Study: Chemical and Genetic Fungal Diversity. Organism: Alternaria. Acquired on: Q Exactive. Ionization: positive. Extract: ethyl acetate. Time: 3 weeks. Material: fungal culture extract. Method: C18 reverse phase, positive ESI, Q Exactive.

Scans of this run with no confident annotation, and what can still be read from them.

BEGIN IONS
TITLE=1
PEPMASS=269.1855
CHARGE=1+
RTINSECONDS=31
70.0651 2 C4H8N+
123.0803 1 C8H11O+
136.0616 3
137.0661 2
168.0655 2 C8H10NO3+
192.1378 2 C12H18NO+
205.0892 1
210.1485 12 C12H20NO2+
242.1016 8
269.1855 100 C14H25N2O3+ precursor
END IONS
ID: Best ion formula, uncertain: C14H25N2O3+. Another ion of the same compound would help confirm this.

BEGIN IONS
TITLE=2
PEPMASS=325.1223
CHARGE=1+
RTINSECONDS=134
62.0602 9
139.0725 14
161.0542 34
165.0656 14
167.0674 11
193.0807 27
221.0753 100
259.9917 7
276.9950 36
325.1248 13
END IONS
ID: Losses from the precursor: C5H8O4 to 193.0807. Small ions: 62.0602 C2H8NO+. No confident formula. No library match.

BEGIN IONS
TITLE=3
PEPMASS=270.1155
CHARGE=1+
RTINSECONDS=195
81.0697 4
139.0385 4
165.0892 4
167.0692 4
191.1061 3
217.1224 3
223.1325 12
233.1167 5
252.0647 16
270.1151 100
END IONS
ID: Small ions: 139.0385 C7H7O3+, 81.0697 C6H9+. No confident formula. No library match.

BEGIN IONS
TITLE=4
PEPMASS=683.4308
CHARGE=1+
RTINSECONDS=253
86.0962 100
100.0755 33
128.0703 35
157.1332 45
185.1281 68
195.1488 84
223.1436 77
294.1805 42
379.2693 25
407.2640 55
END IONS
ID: Small ions: 157.1332 C8H17N2O+, 128.0703 C6H10NO2+, 100.0755 C5H10NO+, 86.0962 C5H12N+. Often a marker: 86.0962 (leucine or isoleucine immonium); isomers are possible. No confident formula. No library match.

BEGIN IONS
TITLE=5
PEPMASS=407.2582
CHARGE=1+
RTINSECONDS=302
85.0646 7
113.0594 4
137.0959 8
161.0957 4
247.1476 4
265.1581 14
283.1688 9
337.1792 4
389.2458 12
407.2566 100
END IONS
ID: Small ions: 137.0959 C9H13O+, 113.0594 C6H9O2+, 85.0646 C5H9O+. No confident formula. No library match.

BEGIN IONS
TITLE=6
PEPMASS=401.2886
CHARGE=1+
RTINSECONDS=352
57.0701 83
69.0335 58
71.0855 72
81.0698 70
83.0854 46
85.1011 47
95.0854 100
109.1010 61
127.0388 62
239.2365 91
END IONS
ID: Losses from the precursor: C6H10O5 to 239.2365. Small ions: 127.0388 C6H7O3+, 109.1010 C8H13+, 95.0854 C7H11+, 85.1011 C6H13+, 83.0854 C6H11+, 81.0698 C6H9+, 71.0855 C5H11+, 69.0335 C4H5O+, 57.0701 C4H9+. No confident formula. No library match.

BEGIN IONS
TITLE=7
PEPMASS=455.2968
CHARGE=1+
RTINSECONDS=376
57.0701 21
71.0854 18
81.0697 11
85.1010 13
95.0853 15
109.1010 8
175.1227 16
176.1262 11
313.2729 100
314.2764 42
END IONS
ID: Ion formula C21H45NO7P+; adduct and structure open. Likely class: Glycerophospholipids. What was isolated is the M+1 isotope of that ion.

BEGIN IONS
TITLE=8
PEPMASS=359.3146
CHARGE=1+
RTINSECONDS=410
57.0701 62 C4H9+
71.0855 55 C5H11+
81.0697 32 C6H9+
85.1010 38 C6H13+
95.0853 47 C7H11+
97.1010 26 C7H13+
109.1010 26 C8H13+
163.0749 42
318.2111 100
341.3040 64 C21H41O3+
END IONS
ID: C21H43O4+; most likely C21H42O4 as [M+H]+. No structure assigned. Likely class: Glycerolipids.

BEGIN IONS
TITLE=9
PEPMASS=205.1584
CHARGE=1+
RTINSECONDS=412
95.0853 13 C7H11+
105.0697 23 C8H9+
119.0853 16 C9H11+
145.1008 26 C11H13+
147.1165 23 C11H15+
149.0230 34
161.1321 17 C12H17+
187.1478 34 C14H19+
188.0338 14
205.1582 100 C14H21O+ precursor
END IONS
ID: Ion formula C14H21O+; adduct and structure open.

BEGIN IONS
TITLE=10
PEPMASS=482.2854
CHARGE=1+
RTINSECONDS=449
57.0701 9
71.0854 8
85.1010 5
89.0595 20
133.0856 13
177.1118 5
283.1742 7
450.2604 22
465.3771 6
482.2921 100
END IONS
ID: Losses from the precursor: CH4O to 450.2604. Small ions: 133.0856 C6H13O3+, 89.0595 C4H9O2+, 85.1010 C6H13+, 71.0854 C5H11+, 57.0701 C4H9+. Often a marker: 133.0856 (polyethylene glycol unit), 89.0595 (polyethylene glycol unit); isomers are possible. Candidate ion formulas, none certain: C22H45NO8P+ (score 0.17, explains 84%); C24H40N3O7+ (score 0.09, explains 80%). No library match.

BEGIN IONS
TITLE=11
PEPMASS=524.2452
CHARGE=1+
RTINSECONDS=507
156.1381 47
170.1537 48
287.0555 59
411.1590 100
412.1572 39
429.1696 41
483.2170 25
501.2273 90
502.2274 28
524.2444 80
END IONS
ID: Small ions: 170.1537 C10H20NO+, 156.1381 C9H18NO+. No confident formula. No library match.

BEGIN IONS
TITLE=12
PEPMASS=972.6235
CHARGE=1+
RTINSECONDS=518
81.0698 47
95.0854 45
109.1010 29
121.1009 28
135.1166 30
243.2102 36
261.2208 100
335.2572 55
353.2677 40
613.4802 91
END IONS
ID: Small ions: 135.1166 C10H15+, 109.1010 C8H13+, 95.0854 C7H11+, 81.0698 C6H9+. No confident formula. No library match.

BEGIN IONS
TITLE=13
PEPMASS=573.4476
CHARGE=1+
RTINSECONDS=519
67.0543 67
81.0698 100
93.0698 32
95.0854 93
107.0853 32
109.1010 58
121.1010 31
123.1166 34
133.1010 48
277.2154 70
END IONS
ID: Small ions: 133.1010 C10H13+, 123.1166 C9H15+, 109.1010 C8H13+, 107.0853 C8H11+, 95.0854 C7H11+, 93.0698 C7H9+, 81.0698 C6H9+, 67.0543 C5H7+. Candidate ion formulas, none certain: C31H61N2O7+ (score 0.40, explains 96%). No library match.

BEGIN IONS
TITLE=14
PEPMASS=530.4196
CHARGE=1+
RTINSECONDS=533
62.0577 3
62.0612 12
81.0711 5
87.0452 6
95.0867 4
250.1796 6 C15H24NO2+
251.1272 12 C14H19O4+
306.2785 100 C20H36NO+
307.2829 11
324.2888 11 C20H38NO2+
END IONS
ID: Best ion formula, uncertain: C33H56NO4+.

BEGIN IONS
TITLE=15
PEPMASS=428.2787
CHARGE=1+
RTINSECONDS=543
69.0698 100 C5H9+
81.0697 44 C6H9+
83.0854 37 C6H11+
95.0854 39 C7H11+
109.1010 33 C8H13+
148.1115 32 C10H14N+
161.1321 71 C12H17+
168.1015 40 C9H14NO2+
214.1069 72 C10H16NO4+
381.3141 64
END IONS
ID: Ion formula C26H38NO4+; adduct and structure open. This scan alone may not settle the call.

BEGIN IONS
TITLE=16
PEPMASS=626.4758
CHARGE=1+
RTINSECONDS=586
62.0602 9 C2H8NO+
67.0543 5 C5H7+
81.0697 7 C6H9+
95.0854 6 C7H11+
109.1010 5 C8H13+
161.1321 8 C12H17+
303.1946 7 C19H27O3+
306.2785 100 C20H36NO+
307.2820 12
324.2891 9 C20H38NO2+
END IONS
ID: Best ion formula, uncertain: C39H64NO5+.

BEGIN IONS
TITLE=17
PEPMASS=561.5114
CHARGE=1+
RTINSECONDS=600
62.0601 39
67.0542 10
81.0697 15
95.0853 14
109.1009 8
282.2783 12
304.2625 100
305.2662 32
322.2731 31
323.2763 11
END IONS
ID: Small ions: 109.1009 C8H13+, 95.0853 C7H11+, 81.0697 C6H9+, 67.0542 C5H7+, 62.0601 C2H8NO+. No confident formula. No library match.
